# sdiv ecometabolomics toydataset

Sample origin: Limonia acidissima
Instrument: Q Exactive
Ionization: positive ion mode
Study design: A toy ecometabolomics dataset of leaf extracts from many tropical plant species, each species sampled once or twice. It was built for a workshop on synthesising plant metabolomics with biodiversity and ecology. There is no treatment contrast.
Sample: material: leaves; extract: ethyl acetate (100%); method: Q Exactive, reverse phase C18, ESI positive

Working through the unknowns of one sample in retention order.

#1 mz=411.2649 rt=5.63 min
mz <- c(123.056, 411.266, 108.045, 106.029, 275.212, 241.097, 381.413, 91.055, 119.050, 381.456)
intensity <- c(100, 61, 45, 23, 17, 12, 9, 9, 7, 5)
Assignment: Tentative formulas, best first: C25H35N2O3+ (82% of fragment height). If right, neutral C25H34N2O3, [M+H]+. If C25H35N2O3+: assigned ions: 275.212 C17H27N2O+, 241.097 C14H13N2O2+, 123.056 C6H7N2O+, 119.050 C8H7O+, 108.045 C6H6NO+, 106.029 C6H4NO+, 91.055 C7H7+. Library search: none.

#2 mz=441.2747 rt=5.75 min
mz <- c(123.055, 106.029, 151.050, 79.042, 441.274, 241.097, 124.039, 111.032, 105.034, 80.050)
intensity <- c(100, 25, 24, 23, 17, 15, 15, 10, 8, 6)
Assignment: Small ions: 80.050 C5H6N+. Tentative formulas, best first: C26H37N2O4+ (98% of fragment height). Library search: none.

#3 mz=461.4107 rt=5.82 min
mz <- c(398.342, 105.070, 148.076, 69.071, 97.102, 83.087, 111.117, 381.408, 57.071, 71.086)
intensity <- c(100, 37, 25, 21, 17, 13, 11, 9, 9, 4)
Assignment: Ion formula probably C29H53N2O2+. Confidence 0.53.
Peaks:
m/z 398.342 C27H44NO+
m/z 148.076 C9H10NO+
m/z 111.117 C8H15+
m/z 105.070 C8H9+
m/z 97.102 C7H13+
m/z 83.087 C6H11+
m/z 71.086 C5H11+
m/z 69.071 C5H9+
m/z 57.071 C4H9+
